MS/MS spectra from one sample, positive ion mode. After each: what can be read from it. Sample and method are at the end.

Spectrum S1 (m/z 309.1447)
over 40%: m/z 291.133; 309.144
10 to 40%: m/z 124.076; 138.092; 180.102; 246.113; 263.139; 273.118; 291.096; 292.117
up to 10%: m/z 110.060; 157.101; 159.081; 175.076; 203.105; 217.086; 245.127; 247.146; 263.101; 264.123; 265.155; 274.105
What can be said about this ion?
Ion formula C15H21N2O5+; adduct and structure open. It comes off at 3.2 min.

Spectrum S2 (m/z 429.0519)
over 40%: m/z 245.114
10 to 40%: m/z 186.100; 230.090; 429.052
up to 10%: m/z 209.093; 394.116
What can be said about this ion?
Formula candidates: C17H18ClN2O7S+ (score 0.50, explains 81%). If right, neutral C17H17ClN2O7S, [M+H]+. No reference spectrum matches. It comes off at 0.7 min.

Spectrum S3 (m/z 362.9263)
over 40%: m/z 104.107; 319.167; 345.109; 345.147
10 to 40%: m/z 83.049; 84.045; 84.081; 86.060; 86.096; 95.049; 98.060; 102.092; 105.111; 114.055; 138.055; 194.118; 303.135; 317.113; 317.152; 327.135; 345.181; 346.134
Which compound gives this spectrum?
Likely inorganic or metal-containing ion. A better scan would help confirm this. Confidence 0.78. It comes off at 0.6 min.

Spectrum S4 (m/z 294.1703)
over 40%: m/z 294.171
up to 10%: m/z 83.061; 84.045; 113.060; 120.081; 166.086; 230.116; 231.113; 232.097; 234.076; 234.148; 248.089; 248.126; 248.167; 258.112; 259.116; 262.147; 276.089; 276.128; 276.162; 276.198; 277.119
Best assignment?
Tentative composition C16H24NO4+. It comes off at 0.7 min.

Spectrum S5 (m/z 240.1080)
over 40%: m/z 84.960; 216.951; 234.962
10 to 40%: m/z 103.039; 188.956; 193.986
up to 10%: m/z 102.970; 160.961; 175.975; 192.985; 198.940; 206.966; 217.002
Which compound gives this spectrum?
Tentative composition C8H18NO7+. Another ion of the same compound would help confirm this. Some main peaks are unassigned, so the spectrum may be mixed. It comes off at 0.5 min.

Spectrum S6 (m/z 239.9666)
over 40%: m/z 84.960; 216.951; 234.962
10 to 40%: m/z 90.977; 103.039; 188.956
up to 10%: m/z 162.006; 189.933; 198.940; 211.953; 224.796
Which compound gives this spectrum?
Likely inorganic or metal-containing ion. Confidence 0.80. It comes off at 0.6 min.

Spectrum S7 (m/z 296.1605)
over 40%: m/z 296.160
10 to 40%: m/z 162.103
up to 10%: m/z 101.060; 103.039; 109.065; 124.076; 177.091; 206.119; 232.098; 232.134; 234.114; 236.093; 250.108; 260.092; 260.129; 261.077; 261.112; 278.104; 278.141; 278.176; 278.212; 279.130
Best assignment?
By mass alone: 162.103 C9H12N3+, 124.076 C7H10NO+, 109.065 C7H9O+, 103.039 C4H7O3+, 101.060 C5H9O2+. No confident formula. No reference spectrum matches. It comes off at 3.6 min.

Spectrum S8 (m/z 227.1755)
over 40%: m/z 100.112 [C6H14N+ (C6H9NO2 lost)]; 227.176 [precursor]
10 to 40%: m/z 123.081 [C8H11O+ (C4H12N2O lost)]; 149.096 [C10H13O+ (C2H10N2O lost)]; 163.076; 167.071; 181.086; 209.081; 209.165 [C12H21N2O+ (H2O lost)]
up to 10%: m/z 93.070 [C7H9+ (C5H14N2O2 lost)]; 107.086 [C8H11+ (C4H12N2O2 lost)]; 109.065 [C7H9O+ (C5H14N2O lost)]; 121.102 [C9H13+ (C3H10N2O2 lost)]; 125.096 [C8H13O+ (C4H10N2O lost)]; 135.080 [C9H11O+ (C3H12N2O lost)]; 139.075 [C8H11O2+ (C4H12N2 lost)]; 151.075; 163.112 [C11H15O+ (CH8N2O lost)]; 167.107 [C10H15O2+ (C2H8N2 lost)]; 169.086; 191.106; 209.116
Annotation?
Tentative composition C12H23N2O2+. Confidence 0.84. It comes off at 2.9 min.

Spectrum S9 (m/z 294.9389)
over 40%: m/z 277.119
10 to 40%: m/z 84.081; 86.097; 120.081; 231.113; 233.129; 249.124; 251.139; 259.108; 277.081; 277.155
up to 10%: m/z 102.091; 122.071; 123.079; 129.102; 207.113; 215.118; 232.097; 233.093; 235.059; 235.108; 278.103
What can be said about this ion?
Likely inorganic or metal-containing ion. A better scan would help confirm this. Confidence 0.78. It comes off at 0.6 min.

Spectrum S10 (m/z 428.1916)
over 40%: m/z 329.139 [C19H21O5+ (CH9NO4 lost)]; 347.113 [C18H19O7+ (C2H11NO2 lost)]; 347.150 [C19H23O6+ (CH7NO3 lost)]; 375.107; 375.145 [C20H23O7+ (2 H2O + NH3 lost)]; 393.118; 393.156 [C20H25O8+ (H2O + NH3 lost)]; 411.121
10 to 40%: m/z 241.123; 273.113; 283.097 [C17H15O4+ (C3H15NO5 lost)]; 283.133 [C18H19O3+ (C2H11NO6 lost)]; 287.128 [C17H19O4+ (C3H11NO5 lost)]; 301.108 [C17H17O5+ (C3H13NO4 lost)]; 301.143 [C18H21O4+ (C2H9NO5 lost)]; 311.128 [C19H19O4+ (CH11NO5 lost)]; 319.118 [C17H19O6+ (C3H11NO3 lost)]; 329.102 [C18H17O6+ (C2H13NO3 lost)]; 357.097; 357.134 [C20H21O6+ (H9NO3 lost)]; 365.122; 411.170
Best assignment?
Likely formula C20H26O9 ([M+NH4]+, ion C20H30NO9+). Confidence 0.96. It comes off at 3.6 min.

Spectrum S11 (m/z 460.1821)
over 40%: m/z 315.123 [C18H19O5+ (C2H11NO6 lost)]; 343.117 [C19H19O6+ (CH11NO5 lost)]; 361.128 [C19H21O7+ (CH9NO4 lost)]; 379.140 [C19H23O8+ (CH7NO3 lost)]; 389.118; 407.132; 425.145 [C20H25O10+ (H2O + NH3 lost)]
10 to 40%: m/z 103.039 [C4H7O3+]; 109.065 [C7H9O+]; 271.133 [C17H19O3+ (C3H11NO8 lost)]; 301.107 [C17H17O5+ (C3H13NO6 lost)]; 319.119 [C17H19O6+ (C3H11NO5 lost)]; 333.133 [C18H21O6+ (C2H9NO5 lost)]; 343.155; 351.144 [C18H23O7+ (C2H7NO4 lost)]; 361.166; 365.123 [C18H21O8+ (C2H9NO3 lost)]; 379.101; 389.169 [C17H27NO9+•]; 397.153; 407.174; 443.156 [C20H27O11+ (NH3 lost)]
What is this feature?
Ion formula C20H30NO11+; adduct and structure open. Confidence 0.99. It comes off at 3.9 min.

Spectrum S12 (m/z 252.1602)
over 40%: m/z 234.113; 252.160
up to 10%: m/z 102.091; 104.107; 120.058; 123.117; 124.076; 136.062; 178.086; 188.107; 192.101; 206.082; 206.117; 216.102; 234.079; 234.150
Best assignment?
Tentative composition C14H22NO3+. It comes off at 0.6 min.

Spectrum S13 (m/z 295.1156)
over 40%: m/z 295.116 [precursor]
up to 10%: m/z 107.086 [C8H11+ (C5H9NaO6 lost)]; 119.086 [C9H11+ (C4H9NaO6 lost)]; 143.085 [C11H11+ (C2H9NaO6 lost)]; 157.101 [C12H13+ (CH7NaO6 lost)]; 159.117 [C12H15+ (CH5NaO6 lost)]; 161.097 [C11H13O+ (C2H7NaO5 lost)]; 175.112 [C12H15O+ (CH5NaO5 lost)]; 189.091 [C12H13O2+ (CH7NaO4 lost)]; 189.127; 203.106 [C13H15O2+ (H5NaO4 lost)]; 217.122; 231.101; 231.138; 235.133; 249.111; 249.158; 259.095; 259.133; 277.107; 277.146; 278.134
Best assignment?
Ion formula C13H20NaO6+; adduct and structure open. Another ion of the same compound would help confirm this. Confidence 0.97. It comes off at 4.7 min.

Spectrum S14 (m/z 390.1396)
over 40%: m/z 127.076 [C7H11O2+]; 309.097 [C15H17O7+ (CH7NO3 lost)]; 337.092 [C16H17O8+ (2 H2O + NH3 lost)]; 355.102 [C16H19O9+ (H2O + NH3 lost)]
10 to 40%: m/z 81.070 [C6H9+]; 85.065 [C5H9O+]; 109.065 [C7H9O+]; 217.086 [C13H13O3+ (C3H11NO7 lost)]; 219.101 [C13H15O3+ (C3H9NO7 lost)]; 263.092 [C14H15O5+ (C2H9NO5 lost)]; 273.079; 273.109; 283.085; 291.087 [C15H15O6+ (CH9NO4 lost)]; 291.123; 309.133; 319.081 [C16H15O7+ (H9NO3 lost)]; 319.118; 327.107 [C15H19O8+ (CH5NO2 lost)]; 337.129; 355.139; 373.110
Which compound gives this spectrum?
Likely formula C16H20O10 ([M+NH4]+, ion C16H24NO10+). Confidence 0.83. It comes off at 2.3 min.

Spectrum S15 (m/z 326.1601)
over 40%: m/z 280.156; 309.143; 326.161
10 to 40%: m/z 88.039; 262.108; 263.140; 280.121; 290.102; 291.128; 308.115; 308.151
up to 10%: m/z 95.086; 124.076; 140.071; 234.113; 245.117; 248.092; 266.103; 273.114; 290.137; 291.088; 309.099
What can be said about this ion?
Likely formula C16H23NO6 ([M+H]+, ion C16H24NO6+). It comes off at 3.5 min.

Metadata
Source given for the study: environmental samples
Mass spectrometer: Q Exactive
Study design: An inter-laboratory comparison of LC-MS/MS analysis of a surface dissolved organic matter (DOM) sample from a pier seawater collection, extracted by solid phase extraction. The runs compare different sample amounts or elution preparations of the same DOM extract.
Extract: solid phase extraction (PPL)
Setting: pier surface seawater
Material: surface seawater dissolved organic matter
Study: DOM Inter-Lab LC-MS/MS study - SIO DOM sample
